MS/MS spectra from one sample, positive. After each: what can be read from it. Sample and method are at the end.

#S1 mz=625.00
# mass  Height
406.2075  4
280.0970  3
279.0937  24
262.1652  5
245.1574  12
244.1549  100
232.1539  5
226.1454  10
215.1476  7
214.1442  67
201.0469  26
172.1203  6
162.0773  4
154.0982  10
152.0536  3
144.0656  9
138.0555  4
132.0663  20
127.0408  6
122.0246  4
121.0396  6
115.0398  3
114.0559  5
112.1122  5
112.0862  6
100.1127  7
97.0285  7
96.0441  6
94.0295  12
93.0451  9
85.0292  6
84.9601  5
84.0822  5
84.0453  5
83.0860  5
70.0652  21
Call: Likely inorganic or metal-containing ion. A better scan would help confirm this. RT 0.7 min.

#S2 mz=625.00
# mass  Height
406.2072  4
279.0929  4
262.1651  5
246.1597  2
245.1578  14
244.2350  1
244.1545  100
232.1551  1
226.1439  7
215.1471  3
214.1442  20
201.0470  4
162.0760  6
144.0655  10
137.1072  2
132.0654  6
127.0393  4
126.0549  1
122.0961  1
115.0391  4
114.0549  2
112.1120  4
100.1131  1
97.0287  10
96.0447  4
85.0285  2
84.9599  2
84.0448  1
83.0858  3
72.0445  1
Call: Likely inorganic or metal-containing ion. A better scan would help confirm this. RT 1.9 min.

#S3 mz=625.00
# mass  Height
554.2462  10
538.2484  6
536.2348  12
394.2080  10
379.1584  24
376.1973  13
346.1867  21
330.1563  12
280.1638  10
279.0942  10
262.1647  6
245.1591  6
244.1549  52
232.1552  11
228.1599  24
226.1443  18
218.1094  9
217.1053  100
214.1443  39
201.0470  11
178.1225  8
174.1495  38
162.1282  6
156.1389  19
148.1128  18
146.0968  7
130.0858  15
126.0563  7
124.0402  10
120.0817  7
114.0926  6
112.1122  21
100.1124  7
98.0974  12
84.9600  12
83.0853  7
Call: Likely inorganic or metal-containing ion. A better scan would help confirm this. RT 2.5 min.

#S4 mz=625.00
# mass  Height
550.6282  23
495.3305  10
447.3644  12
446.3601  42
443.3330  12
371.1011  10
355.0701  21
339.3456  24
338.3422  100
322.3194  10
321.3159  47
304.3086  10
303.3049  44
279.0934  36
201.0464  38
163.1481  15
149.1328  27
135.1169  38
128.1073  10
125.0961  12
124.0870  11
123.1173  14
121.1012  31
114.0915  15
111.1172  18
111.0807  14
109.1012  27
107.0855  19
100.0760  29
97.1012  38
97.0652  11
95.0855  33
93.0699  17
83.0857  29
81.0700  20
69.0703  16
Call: Likely siloxane background ion. A better scan would help confirm this. RT 12.7 min.

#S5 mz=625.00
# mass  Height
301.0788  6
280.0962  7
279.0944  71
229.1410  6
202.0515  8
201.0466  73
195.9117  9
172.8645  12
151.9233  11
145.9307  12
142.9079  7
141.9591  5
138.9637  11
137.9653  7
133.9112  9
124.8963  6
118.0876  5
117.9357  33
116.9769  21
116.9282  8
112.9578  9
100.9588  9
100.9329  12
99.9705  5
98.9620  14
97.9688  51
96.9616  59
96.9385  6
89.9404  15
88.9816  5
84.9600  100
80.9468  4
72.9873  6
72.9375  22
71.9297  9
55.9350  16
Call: Likely inorganic or metal-containing ion. RT 17.3 min.

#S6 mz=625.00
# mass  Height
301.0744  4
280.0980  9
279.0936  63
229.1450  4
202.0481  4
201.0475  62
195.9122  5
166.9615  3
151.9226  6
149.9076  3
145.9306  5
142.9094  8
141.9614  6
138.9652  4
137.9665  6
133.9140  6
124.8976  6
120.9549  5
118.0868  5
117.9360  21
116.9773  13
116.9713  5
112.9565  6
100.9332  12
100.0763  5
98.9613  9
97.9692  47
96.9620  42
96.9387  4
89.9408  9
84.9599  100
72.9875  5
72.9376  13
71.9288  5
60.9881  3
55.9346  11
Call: Likely inorganic or metal-containing ion. RT 17.8 min.

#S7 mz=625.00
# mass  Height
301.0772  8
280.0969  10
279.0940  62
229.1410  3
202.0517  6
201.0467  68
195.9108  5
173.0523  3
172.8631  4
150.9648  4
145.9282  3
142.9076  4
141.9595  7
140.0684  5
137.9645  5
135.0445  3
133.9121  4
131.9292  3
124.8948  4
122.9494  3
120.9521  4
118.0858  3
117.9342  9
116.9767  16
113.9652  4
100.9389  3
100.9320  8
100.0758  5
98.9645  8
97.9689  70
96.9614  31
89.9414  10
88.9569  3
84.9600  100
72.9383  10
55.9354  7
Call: Likely inorganic or metal-containing ion. RT 18.4 min.

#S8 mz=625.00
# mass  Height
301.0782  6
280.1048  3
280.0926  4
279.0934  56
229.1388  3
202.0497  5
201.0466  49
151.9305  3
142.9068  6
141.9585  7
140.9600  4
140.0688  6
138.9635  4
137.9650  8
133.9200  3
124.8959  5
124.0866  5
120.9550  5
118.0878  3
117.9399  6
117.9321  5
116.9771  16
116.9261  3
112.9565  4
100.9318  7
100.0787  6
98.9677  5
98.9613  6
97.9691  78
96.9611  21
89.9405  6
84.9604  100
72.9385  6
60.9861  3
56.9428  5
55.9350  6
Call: Likely inorganic or metal-containing ion. RT 19.6 min.

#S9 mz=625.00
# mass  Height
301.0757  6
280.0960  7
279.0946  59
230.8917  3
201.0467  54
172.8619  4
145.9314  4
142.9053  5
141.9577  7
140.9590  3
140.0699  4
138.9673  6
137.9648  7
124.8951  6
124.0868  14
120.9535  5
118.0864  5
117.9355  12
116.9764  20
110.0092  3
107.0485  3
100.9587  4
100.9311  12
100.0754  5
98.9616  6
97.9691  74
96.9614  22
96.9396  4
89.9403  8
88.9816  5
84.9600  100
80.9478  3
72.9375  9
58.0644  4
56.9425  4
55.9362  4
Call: Likely inorganic or metal-containing ion. RT 20.0 min.

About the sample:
Source given for the study: cover crops
Preparation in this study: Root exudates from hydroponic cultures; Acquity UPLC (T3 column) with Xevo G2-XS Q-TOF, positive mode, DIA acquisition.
This injection: method: UPLC T3 column, positive mode, Q-TOF DIA; material: root exudate; setting: hydroponic
Project: CoverCrop RootExudates LCMS/MS DIA
Keywords: cover crops, root exudates
